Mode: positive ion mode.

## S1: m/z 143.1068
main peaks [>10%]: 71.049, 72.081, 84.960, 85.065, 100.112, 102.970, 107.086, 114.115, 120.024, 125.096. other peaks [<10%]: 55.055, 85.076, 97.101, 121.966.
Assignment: Likely formula C8H14O2 ([M+H]+, ion C8H15O2+). Much of the strong signal is not assigned to this ion. It comes off at 2.8 min.

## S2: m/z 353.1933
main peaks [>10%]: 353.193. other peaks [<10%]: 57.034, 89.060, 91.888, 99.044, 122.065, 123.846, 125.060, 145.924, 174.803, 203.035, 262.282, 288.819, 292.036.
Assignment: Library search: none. Formula: undetermined. By mass alone: 125.060 C7H9O2+, 99.044 C5H7O2+, 89.060 C4H9O2+, 57.034 C3H5O+. It comes off at 2.8 min.

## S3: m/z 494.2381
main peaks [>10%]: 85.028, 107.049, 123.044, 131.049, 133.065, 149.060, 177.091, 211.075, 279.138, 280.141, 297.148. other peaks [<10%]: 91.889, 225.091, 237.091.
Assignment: Likely formula C25H32O9 ([M+NH4]+, ion C25H36NO9+). (p = 0.96). It comes off at 2.9 min.
Assigned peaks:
- 85.028 C4H5O2+
- 107.049 C7H7O+
- 123.044 C7H7O2+
- 131.049 C9H7O+
- 133.065 C9H9O+
- 149.060 C9H9O2+
- 177.091 C11H13O2+
- 211.075 C14H11O2+
- 225.091 C15H13O2+
- 237.091 C16H13O2+
- 297.148 C19H21O3+

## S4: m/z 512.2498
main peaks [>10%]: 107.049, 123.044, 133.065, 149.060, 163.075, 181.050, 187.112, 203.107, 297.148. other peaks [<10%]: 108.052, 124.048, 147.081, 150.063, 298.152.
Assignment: Tentatively OCC1OC(OC(CCc2ccc(O)c(O)c2)CC(O)CCc2ccc(O)cc2)C(O)C(O)C1O or a related isomer (C25H34O10, [M+NH4]+). (p = 0.51). It comes off at 2.9 min.
Assigned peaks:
- 107.049 C7H7O+
- 123.044 C7H7O2+
- 133.065 C9H9O+
- 147.081 C10H11O+
- 149.060 C9H9O2+
- 163.075 C10H11O2+
- 181.050 C9H9O4+
- 187.112 C13H15O+
- 203.107 C13H15O2+
Ranked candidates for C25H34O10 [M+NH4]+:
- 7% OCC1OC(OC(CCc2ccc(O)cc2)CC(O)CCc2ccc(O)c(O)c2)C(O)C(O)C1O
- 5% OCC1OC(OC(CCc2ccc(O)c(O)c2)CC(O)CCc2ccc(O)cc2)C(O)C(O)C1O
- 5% OCC1OC(OC(CCCc2ccc(O)cc2)C(O)CCc2ccc(O)c(O)c2)C(O)C(O)C1O
- 83% something else

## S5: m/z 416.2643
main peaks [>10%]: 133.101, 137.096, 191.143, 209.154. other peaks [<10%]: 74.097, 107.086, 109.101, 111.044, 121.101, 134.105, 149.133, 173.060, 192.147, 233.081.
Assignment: Best ion formula, uncertain: C21H38NO7+. (p = 0.76). It comes off at 2.9 min.
Assigned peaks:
- 107.086 C8H11+
- 109.101 C8H13+
- 111.044 C6H7O2+
- 121.101 C9H13+
- 133.101 C10H13+
- 137.096 C9H13O+
- 149.133 C11H17+
- 173.060 C11H9O2+
- 191.143 C13H19O+
- 209.154 C13H21O2+

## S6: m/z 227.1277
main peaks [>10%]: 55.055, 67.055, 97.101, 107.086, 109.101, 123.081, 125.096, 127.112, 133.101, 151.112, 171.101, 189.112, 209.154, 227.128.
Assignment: Likely formula C12H18O4 ([M+H]+, ion C12H19O4+). (p = 0.74). It comes off at 2.9 min.
Assigned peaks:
- 55.055 C4H7+
- 67.055 C5H7+
- 97.101 C7H13+
- 107.086 C8H11+
- 109.101 C8H13+
- 123.081 C8H11O+
- 125.096 C8H13O+
- 127.112 C8H15O+
- 133.101 C10H13+ (C2H6O4 lost)
- 151.112 C10H15O+ (C2H4O3 lost)
- 171.101 C9H15O3+ (C3H4O lost)
- 189.112 C9H17O4+ (C3H2 lost)
- 227.128 precursor

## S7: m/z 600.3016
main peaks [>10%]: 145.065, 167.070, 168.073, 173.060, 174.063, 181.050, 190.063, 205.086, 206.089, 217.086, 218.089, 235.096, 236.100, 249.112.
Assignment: Best ion formula, uncertain: C29H46NO12+. A better scan would help confirm this. (p = 0.79). It comes off at 2.9 min.
Assigned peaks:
- 145.065 C10H9O+
- 167.070 C9H11O3+
- 173.060 C11H9O2+
- 181.050 C9H9O4+
- 190.063 C11H10O3+•
- 205.086 C12H13O3+
- 217.086 C13H13O3+
- 235.096 C13H15O4+
- 249.112 C14H17O4+

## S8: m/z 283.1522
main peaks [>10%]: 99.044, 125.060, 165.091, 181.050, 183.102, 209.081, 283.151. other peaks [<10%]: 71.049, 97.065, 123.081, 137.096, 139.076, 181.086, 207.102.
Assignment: Best ion formula, uncertain: C13H24NaO5+. Another ion of the same compound would help confirm this. (p = 0.57). It comes off at 3.0 min.
Assigned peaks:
- 71.049 C4H7O+
- 97.065 C6H9O+
- 99.044 C5H7O2+
- 123.081 C8H11O+
- 125.060 C7H9O2+
- 137.096 C9H13O+
- 139.076 C8H11O2+
- 165.091 C10H13O2+
- 181.086 C10H13O3+
- 183.102 C10H15O3+
- 283.151 precursor

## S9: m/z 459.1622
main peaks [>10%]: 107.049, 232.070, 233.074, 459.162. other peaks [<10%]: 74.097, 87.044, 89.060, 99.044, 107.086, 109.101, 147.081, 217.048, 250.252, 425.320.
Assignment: Likely formula C22H28O9 ([M+Na]+, ion C22H28NaO9+). (p = 0.89). It comes off at 3.0 min.
Assigned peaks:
- 87.044 C4H7O2+
- 89.060 C4H9O2+
- 99.044 C5H7O2+
- 107.049 C7H7O+
- 107.086 C8H11+
- 109.101 C8H13+
- 147.081 C10H11O+
- 217.048 C10H10NaO4+
- 232.070 C11H13NaO4+•
- 459.162 precursor
Ranked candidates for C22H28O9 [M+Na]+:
- 49% COc1cc(C(O)C(CO)Oc2c(OC)cc(C=CCO)cc2OC)cc(OC)c1O
- 51% something else

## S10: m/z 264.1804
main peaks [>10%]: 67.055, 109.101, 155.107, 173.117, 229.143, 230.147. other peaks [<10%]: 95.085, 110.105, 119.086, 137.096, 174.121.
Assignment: A weak lead: MG 9:1;O, C12H22O5, [M+NH4]+. (p = 0.56). It comes off at 3.0 min.
Assigned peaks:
- 67.055 C5H7+
- 95.085 C7H11+
- 109.101 C8H13+
- 119.086 C9H11+
- 137.096 C9H13O+
- 155.107 C9H15O2+
- 173.117 C9H17O3+ (C3H9NO2 lost)
- 229.143 C12H21O4+ (H2O + NH3 lost)

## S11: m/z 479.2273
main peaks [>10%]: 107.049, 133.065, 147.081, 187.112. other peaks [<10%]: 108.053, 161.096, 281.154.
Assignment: Tentatively OCC1OC(OC(CCc2ccc(O)cc2)CC(O)CCc2ccc(O)cc2)C(O)C(O)C1O or a related isomer (C25H34O9, [M+H]+). (p = 0.61). It comes off at 3.1 min.
Assigned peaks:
- 107.049 C7H7O+
- 133.065 C9H9O+
- 147.081 C10H11O+
- 161.096 C11H13O+
- 187.112 C13H15O+
- 281.154 C19H21O2+
Ranked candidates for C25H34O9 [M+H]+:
- 61% OCC1OC(OC(CCc2ccc(O)cc2)CC(O)CCc2ccc(O)cc2)C(O)C(O)C1O
- 5% OCC1OC(OC(CCCCc2ccc(O)c(O)c2)CCc2ccc(O)cc2)C(O)C(O)C1O
- 34% something else

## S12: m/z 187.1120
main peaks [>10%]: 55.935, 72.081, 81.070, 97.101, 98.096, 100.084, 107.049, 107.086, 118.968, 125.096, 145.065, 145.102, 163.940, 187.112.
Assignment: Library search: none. Formula: undetermined. Neutral losses: C2H2O to 145.102, C3H6 to 145.065. By mass alone: 145.102 C11H13+, 107.086 C8H11+, 107.049 C7H7O+, 81.070 C6H9+. It comes off at 3.1 min.

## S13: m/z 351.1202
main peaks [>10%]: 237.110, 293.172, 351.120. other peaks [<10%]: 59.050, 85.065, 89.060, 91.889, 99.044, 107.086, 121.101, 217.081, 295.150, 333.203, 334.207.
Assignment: Best ion formula, uncertain: C19H20NaO5+. It comes off at 3.1 min.

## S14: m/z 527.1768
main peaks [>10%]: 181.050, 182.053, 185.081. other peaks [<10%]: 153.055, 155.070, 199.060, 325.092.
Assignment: Tentatively COc1cc(C(=O)OCC2OC(Oc3cc(OC)c(OC)c(OC)c3)C(O)C(O)C2O)cc(OC)c1O or a related isomer (C24H30O13, [M+H]+). Likely class: Tannins. (p = 0.53). It comes off at 3.1 min.
Assigned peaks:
- 153.055 C8H9O3+
- 155.070 C8H11O3+
- 181.050 C9H9O4+
- 185.081 C9H13O4+
- 199.060 C9H11O5+
- 325.092 C15H17O8+
Ranked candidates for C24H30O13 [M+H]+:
- 12% COc1cc(C(=O)OCC2OC(Oc3cc(OC)c(OC)c(OC)c3)C(O)C(O)C2O)cc(OC)c1O
- 4% COc1cc(OC)c(OC2OC(COC(=O)c3cc(OC)c(O)c(OC)c3)C(O)C(O)C2O)c(OC)c1 (in silico)
- 84% something else

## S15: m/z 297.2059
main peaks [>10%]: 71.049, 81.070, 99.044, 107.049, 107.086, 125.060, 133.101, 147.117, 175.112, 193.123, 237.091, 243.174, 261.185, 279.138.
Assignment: Likely formula C17H28O4 ([M+H]+, ion C17H29O4+). (p = 0.75). It comes off at 3.1 min.
Assigned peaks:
- 71.049 C4H7O+
- 81.070 C6H9+
- 99.044 C5H7O2+
- 107.049 C7H7O+
- 107.086 C8H11+
- 125.060 C7H9O2+
- 133.101 C10H13+
- 147.117 C11H15+
- 193.123 C12H17O2+
- 243.174 C17H23O+ (3 H2O lost)
- 261.185 C17H25O2+ (2 H2O lost)
Ranked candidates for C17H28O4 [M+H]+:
- 11% Albocycline K3, CC1=CC=CC(C)(O)CCC(=O)OC(C)C(C)CCC1O
- 7% 2,3-dihydrocineromycin B, CC1=CCCC(C)C(C)OC(=O)CCC(C)(O)C=CC1O
- 82% something else

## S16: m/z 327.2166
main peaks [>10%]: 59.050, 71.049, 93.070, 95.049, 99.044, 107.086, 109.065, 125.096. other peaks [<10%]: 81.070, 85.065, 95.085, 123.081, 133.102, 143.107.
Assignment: Likely formula C18H30O5 ([M+H]+, ion C18H31O5+). (p = 0.84). It comes off at 3.2 min.
Assigned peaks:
- 59.050 C3H7O+
- 71.049 C4H7O+
- 81.070 C6H9+
- 85.065 C5H9O+
- 93.070 C7H9+
- 95.049 C6H7O+
- 95.085 C7H11+
- 99.044 C5H7O2+
- 107.086 C8H11+
- 109.065 C7H9O+
- 123.081 C8H11O+
- 125.096 C8H13O+
- 133.102 C10H13+
- 143.107 C8H15O2+

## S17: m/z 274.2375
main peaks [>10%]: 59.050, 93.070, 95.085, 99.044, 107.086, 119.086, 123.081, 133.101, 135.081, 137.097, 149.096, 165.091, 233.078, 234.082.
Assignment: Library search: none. Formula: undetermined. By mass alone: 59.050 C3H7O+. It comes off at 3.2 min.

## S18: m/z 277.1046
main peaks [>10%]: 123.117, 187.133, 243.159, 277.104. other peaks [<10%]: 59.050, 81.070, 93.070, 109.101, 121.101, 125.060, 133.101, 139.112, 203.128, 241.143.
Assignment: Ion formula C13H18NaO5+; adduct and structure open. Likely class: Benzene and substituted derivatives. Another ion of the same compound would help confirm this. (p = 0.94). It comes off at 3.2 min.
Assigned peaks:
- 59.050 C3H7O+
- 81.070 C6H9+
- 93.070 C7H9+
- 109.101 C8H13+
- 121.101 C9H13+
- 123.117 C9H15+
- 125.060 C7H9O2+
- 133.101 C10H13+
- 139.112 C9H15O+
- 277.104 precursor

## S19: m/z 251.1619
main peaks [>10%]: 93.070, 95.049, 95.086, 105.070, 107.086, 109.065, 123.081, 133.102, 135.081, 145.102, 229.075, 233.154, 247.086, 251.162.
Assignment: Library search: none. Formula: undetermined. By mass alone: 95.086 C7H11+. It comes off at 3.2 min.

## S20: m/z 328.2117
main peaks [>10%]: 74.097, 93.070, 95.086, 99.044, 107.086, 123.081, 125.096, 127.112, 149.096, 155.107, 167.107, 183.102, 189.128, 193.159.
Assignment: Best ion formula, uncertain: C17H30NO5+. Another ion of the same compound would help confirm this. (p = 0.76). It comes off at 3.3 min.
Assigned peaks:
- 74.097 C4H12N+
- 93.070 C7H9+
- 95.086 C7H11+
- 99.044 C5H7O2+
- 107.086 C8H11+
- 123.081 C8H11O+
- 125.096 C8H13O+
- 127.112 C8H15O+
- 149.096 C10H13O+
- 155.107 C9H15O2+
- 167.107 C10H15O2+
- 183.102 C10H15O3+
- 193.159 C13H21O+

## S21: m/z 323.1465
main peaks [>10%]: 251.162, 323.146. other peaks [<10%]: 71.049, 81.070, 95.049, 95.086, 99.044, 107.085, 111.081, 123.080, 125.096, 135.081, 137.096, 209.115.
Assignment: Best ion formula, uncertain: C15H24NaO6+. (p = 0.80). It comes off at 3.3 min.
Assigned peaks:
- 71.049 C4H7O+
- 81.070 C6H9+
- 95.049 C6H7O+
- 95.086 C7H11+
- 99.044 C5H7O2+
- 107.085 C8H11+
- 111.081 C7H11O+
- 123.080 C8H11O+
- 125.096 C8H13O+
- 135.081 C9H11O+
- 137.096 C9H13O+
- 209.115 C10H18NaO3+
- 251.162 C13H24NaO3+ (C2O3 lost)
- 323.146 precursor

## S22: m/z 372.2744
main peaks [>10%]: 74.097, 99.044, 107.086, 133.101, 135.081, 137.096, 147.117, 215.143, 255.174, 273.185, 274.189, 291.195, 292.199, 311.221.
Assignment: Likely formula C20H34O5 ([M+NH4]+, ion C20H38NO5+). (p = 0.83). It comes off at 3.4 min.
Assigned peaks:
- 99.044 C5H7O2+
- 107.086 C8H11+
- 133.101 C10H13+
- 135.081 C9H11O+
- 137.096 C9H13O+
- 147.117 C11H15+
- 255.174 C18H23O+
- 273.185 C18H25O2+ (C2H13NO3 lost)
- 291.195 C18H27O3+ (C2H11NO2 lost)
- 311.221 C18H31O4+ (C2H7NO lost)

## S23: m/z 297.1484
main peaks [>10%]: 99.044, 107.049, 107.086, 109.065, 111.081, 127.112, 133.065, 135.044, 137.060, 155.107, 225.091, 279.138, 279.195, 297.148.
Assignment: Ion formula C19H21O3+; adduct and structure open. A better scan would help confirm this. (p = 0.95). It comes off at 3.5 min.
Assigned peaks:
- 99.044 C5H7O2+
- 107.049 C7H7O+
- 107.086 C8H11+
- 109.065 C7H9O+
- 111.081 C7H11O+
- 127.112 C8H15O+
- 133.065 C9H9O+
- 135.044 C8H7O2+
- 137.060 C8H9O2+
- 155.107 C9H15O2+
- 225.091 C15H13O2+ (C4H8O lost)
- 279.138 C19H19O2+ (H2O lost)
- 297.148 precursor

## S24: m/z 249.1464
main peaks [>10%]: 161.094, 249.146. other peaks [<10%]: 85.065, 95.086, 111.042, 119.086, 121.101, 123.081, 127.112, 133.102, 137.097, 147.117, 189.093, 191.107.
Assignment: Best ion formula, uncertain: C13H22NaO3+. Another ion of the same compound would help confirm this. (p = 0.65). It comes off at 3.5 min.
Assigned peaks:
- 85.065 C5H9O+
- 95.086 C7H11+
- 111.042 C4H8NaO2+
- 119.086 C9H11+
- 121.101 C9H13+
- 123.081 C8H11O+
- 127.112 C8H15O+
- 133.102 C10H13+
- 137.097 C9H13O+
- 147.117 C11H15+
- 161.094 C9H14NaO+ (C4H8O2 lost)
- 249.146 precursor

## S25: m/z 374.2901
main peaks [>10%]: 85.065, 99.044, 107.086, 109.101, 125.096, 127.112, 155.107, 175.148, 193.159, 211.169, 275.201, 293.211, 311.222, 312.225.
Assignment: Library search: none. Candidate ion formulas, none certain: C20H40NO5+ (96% of fragment height). Under C20H40NO5+: peaks explained: 311.222 C18H31O4+, 293.211 C18H29O3+, 275.201 C18H27O2+, 211.169 C13H23O2+, 193.159 C13H21O+, 175.148 C13H19+, 155.107 C9H15O2+, 127.112 C8H15O+, 125.096 C8H13O+, 109.101 C8H13+, 107.086 C8H11+, 99.044 C5H7O2+, 85.065 C5H9O+. It comes off at 3.6 min.

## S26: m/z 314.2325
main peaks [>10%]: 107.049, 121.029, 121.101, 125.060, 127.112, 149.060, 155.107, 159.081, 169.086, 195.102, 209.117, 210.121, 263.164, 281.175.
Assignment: Best ion formula, uncertain: C17H32NO4+. Another ion of the same compound would help confirm this. (p = 0.68). It comes off at 3.6 min.
Assigned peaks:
- 107.049 C7H7O+
- 121.029 C7H5O2+
- 121.101 C9H13+
- 125.060 C7H9O2+
- 127.112 C8H15O+
- 149.060 C9H9O2+
- 155.107 C9H15O2+
- 159.081 C11H11O+
- 169.086 C9H13O3+

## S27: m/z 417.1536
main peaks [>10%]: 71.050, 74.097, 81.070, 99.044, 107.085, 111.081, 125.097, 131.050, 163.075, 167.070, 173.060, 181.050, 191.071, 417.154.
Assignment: Ion formula C22H25O8+; adduct and structure open. A better scan would help confirm this. (p = 0.92). It comes off at 3.6 min.
Assigned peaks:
- 71.050 C4H7O+
- 81.070 C6H9+
- 99.044 C5H7O2+
- 107.085 C8H11+
- 111.081 C7H11O+
- 125.097 C8H13O+
- 131.050 C9H7O+
- 163.075 C10H11O2+
- 167.070 C9H11O3+
- 173.060 C11H9O2+
- 181.050 C9H9O4+
- 191.071 C11H11O3+
- 417.154 precursor

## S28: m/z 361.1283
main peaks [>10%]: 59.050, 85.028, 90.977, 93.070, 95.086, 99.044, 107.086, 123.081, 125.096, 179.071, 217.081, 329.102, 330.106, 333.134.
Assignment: Best ion formula, uncertain: C19H21O7+. (p = 0.61). It comes off at 3.6 min.
Assigned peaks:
- 59.050 C3H7O+
- 85.028 C4H5O2+
- 93.070 C7H9+
- 95.086 C7H11+
- 99.044 C5H7O2+
- 107.086 C8H11+
- 123.081 C8H11O+
- 125.096 C8H13O+
- 179.071 C10H11O3+
- 329.102 C18H17O6+ (CH4O lost)
- 333.134 C18H21O6+ (CO lost)

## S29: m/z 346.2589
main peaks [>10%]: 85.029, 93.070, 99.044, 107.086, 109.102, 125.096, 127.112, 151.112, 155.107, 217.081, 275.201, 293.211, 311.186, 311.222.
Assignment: Likely formula C18H32O5 ([M+NH4]+, ion C18H36NO5+). (p = 0.85). It comes off at 3.6 min.
Assigned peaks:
- 85.029 C4H5O2+
- 93.070 C7H9+
- 99.044 C5H7O2+
- 107.086 C8H11+
- 109.102 C8H13+
- 125.096 C8H13O+
- 127.112 C8H15O+
- 151.112 C10H15O+
- 155.107 C9H15O2+
- 275.201 C18H27O2+ (H9NO3 lost)
- 293.211 C18H29O3+ (2 H2O + NH3 lost)
- 311.222 C18H31O4+ (H2O + NH3 lost)

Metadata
Sample origin: Homo sapiens
Acquired on: Q Exactive
Study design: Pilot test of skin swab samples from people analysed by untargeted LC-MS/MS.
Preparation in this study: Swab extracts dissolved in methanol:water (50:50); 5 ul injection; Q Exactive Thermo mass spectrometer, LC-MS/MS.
Run details: extract: methanol:water (50:50); material: skin swab; method: Q Exactive, LC-MS/MS
Study: CMI Loreal pilot swab samples test
Tags: skin
MassIVE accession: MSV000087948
